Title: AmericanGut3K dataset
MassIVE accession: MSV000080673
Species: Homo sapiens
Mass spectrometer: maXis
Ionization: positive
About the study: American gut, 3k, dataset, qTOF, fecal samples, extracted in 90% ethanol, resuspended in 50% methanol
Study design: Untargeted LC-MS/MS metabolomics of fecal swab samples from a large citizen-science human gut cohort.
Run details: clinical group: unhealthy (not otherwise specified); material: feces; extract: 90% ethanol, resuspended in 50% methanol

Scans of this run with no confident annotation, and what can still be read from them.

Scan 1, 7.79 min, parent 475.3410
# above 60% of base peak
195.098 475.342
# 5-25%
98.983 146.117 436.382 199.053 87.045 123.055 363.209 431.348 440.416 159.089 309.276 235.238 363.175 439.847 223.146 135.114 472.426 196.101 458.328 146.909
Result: Ion formula probably C29H47O5+. Some main peaks are unassigned, so the spectrum may be mixed.

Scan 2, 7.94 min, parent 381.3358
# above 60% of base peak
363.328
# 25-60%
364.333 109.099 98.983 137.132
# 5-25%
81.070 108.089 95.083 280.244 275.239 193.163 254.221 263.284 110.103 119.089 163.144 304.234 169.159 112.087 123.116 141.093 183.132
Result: The ion is C24H45O3+.

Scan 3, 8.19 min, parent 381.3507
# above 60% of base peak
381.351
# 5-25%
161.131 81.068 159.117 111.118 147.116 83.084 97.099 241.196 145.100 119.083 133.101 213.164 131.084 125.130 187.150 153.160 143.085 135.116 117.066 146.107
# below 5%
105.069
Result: Ion formula probably C28H45+.

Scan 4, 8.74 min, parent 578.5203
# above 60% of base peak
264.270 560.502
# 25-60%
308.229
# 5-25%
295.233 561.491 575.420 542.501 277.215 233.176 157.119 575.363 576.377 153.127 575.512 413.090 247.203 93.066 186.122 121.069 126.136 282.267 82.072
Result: Precursor loses NH3 to 561.491.

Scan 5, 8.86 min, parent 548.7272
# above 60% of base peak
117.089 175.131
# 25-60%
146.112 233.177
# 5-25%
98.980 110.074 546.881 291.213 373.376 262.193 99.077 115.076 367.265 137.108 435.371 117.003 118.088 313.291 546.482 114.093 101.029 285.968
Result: Small ions: 115.076 C6H11O2+.

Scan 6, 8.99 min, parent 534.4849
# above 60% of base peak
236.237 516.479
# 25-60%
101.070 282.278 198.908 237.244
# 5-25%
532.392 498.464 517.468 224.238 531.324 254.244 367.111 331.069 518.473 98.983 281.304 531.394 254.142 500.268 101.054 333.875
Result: The ion is C34H64NO3+. A better scan would help confirm this.

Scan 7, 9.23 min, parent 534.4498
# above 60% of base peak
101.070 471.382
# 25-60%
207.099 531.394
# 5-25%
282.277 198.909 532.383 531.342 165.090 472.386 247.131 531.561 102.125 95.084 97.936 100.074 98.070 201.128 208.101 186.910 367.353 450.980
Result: Small ions: 101.070 C4H9N2O+, 95.084 C7H11+.

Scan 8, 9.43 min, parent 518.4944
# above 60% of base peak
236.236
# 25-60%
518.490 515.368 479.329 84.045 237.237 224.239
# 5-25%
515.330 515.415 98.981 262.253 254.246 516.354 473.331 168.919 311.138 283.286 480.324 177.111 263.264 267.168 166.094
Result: Probably Cer 34:2;O2, C34H65NO3, as [M+H-H2O]+.
